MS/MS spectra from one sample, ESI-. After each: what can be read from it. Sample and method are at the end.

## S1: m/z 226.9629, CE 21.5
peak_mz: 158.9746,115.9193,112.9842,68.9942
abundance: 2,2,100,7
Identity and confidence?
Likely inorganic or metal-containing ion. (p = 0.80) The spectrum may be mixed. Elutes at 1666 s.

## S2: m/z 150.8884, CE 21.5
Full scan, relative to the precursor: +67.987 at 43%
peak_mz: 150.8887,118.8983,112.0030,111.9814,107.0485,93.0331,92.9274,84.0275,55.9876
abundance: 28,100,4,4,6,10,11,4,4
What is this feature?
Likely inorganic or metal-containing ion. A better scan would help confirm this. (p = 0.78). Elutes at 1668 s.

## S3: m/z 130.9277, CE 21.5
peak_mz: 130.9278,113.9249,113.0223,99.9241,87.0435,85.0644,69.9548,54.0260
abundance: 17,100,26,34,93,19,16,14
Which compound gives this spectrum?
Likely inorganic or metal-containing ion. (p = 0.80) The spectrum may be mixed. Elutes at 1672 s.

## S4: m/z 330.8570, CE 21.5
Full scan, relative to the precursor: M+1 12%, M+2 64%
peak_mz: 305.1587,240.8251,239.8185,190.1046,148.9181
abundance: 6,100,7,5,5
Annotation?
Likely inorganic or metal-containing ion. A better scan would help confirm this. (p = 0.78). Elutes at 1672 s.

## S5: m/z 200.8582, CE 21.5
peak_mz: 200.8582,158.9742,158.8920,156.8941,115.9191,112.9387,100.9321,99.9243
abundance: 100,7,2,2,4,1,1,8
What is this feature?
Likely inorganic or metal-containing ion. (p = 0.80). Elutes at 1674 s.

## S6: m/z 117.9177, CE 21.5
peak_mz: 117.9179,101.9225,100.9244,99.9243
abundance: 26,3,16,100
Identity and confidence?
Likely inorganic or metal-containing ion. A better scan would help confirm this. (p = 0.78) The spectrum may be mixed. Elutes at 1678 s.

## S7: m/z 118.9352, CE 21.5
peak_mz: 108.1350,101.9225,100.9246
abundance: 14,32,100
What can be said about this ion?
Likely inorganic or metal-containing ion. A better scan would help confirm this. (p = 0.78) The spectrum may be mixed. Elutes at 1679 s.

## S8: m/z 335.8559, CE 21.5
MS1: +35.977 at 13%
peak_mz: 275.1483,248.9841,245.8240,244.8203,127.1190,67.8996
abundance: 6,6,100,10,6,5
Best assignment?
Likely inorganic or metal-containing ion. (p = 0.65). Elutes at 1681 s.

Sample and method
Organism: Solanum lycopersicum
MS platform: Thermo Q Exactive Plus Orbitrap
Run details: material: roots; extract: isopropanol/chloroform/methanol lipid extraction; treatment: hypoxia (48 h waterlogging); strain: Moneymaker; method: C30 reversed phase, negative mode; chromatography: Reversed phase; Thermo Accucore C30 (150 x 2.1mm,2.6um)
Dataset: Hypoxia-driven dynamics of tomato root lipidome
